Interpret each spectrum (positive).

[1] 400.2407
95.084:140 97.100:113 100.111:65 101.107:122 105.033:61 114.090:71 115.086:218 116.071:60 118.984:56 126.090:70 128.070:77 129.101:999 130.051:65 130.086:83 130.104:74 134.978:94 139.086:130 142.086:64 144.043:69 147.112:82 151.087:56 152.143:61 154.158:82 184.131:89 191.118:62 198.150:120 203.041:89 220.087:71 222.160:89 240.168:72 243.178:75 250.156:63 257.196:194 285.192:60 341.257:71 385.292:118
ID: By mass alone: 154.158 C10H20N+, 152.143 C10H18N+, 116.071 C5H10NO2+, 115.086 C5H11N2O+, 101.107 C5H13N2+, 100.111 C6H14N+, 97.100 C7H13+. No formula scored well. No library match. RT = 6.8 min

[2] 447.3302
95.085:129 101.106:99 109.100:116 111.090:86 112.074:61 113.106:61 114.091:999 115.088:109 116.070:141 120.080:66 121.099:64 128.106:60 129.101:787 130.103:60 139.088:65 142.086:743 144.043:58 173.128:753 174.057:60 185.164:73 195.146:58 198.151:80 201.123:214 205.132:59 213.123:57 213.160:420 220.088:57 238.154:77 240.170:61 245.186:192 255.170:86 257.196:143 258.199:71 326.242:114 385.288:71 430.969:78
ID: By mass alone: 139.088 C7H11N2O+, 116.070 C5H10NO2+, 115.088 C5H11N2O+, 113.106 C6H13N2+, 101.106 C5H13N2+. Formula candidates: C25H43N4O3+ (score 0.12, explains 94%). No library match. RT = 6.8 min

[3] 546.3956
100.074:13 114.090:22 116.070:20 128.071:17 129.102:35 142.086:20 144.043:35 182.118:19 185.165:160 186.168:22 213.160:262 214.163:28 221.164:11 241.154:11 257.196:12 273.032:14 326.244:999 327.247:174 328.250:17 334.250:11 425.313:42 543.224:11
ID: Tentatively CNC(C(=O)NC(C(=O)N(C)C(C(=O)NC(C(=O)NCCc1ccccc1)C(C)C)C(C)C)C(C)C)C(C)C or a related isomer (C30H51N5O4, [M+H]+). Class: Carboxylic acids and derivatives. RT = 6.9 min.
Peaks: 185.165 C10H21N2O+; 213.160 C11H21N2O2+
Structure candidates for C30H51N5O4 [M+H]+, most likely first: 53% CNC(C(=O)NC(C(=O)N(C)C(C(=O)NC(C(=O)NCCc1ccccc1)C(C)C)C(C)C)C(C)C)C(C)C; 9% Rhabdopeptide K, CNC(C(=O)NC(C(=O)NC(C(=O)N(C)C(C(=O)NCCc1ccccc1)C(C)C)C(C)C)C(C)C)C(C)C; 38% not listed

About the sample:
Species: Photorhabdus or Xenorhabdus
Acquired on: impact
Preparation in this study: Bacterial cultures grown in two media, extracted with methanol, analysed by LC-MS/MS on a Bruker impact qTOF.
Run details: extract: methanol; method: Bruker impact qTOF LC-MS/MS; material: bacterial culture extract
Data set: PhotoXeno Thai screen
Repository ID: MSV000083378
